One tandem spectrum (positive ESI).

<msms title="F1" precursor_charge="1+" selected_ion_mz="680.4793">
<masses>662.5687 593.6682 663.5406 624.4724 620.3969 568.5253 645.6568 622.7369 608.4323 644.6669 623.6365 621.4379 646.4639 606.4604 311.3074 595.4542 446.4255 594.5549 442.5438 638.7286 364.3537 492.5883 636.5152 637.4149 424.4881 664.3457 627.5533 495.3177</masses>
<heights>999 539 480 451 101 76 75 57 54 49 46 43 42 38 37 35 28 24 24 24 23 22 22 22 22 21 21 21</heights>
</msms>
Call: Ion formula probably C42H67NO4P+. Another ion of the same compound would help confirm this. Much of the strong signal is not assigned to this ion. tR 3752 s.

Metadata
Organism: Mus musculus; MERS coronavirus
Acquired on: LTQ Orbitrap Velos
Dose: 5x10^4 pfu
Strain: C57BL/6J-hDPP4
Method: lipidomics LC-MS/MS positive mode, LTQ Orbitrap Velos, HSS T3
Time: day 7
Treatment: icMERS-CoV MA1 infection, 5x10^4 pfu
Material: lung
Dataset: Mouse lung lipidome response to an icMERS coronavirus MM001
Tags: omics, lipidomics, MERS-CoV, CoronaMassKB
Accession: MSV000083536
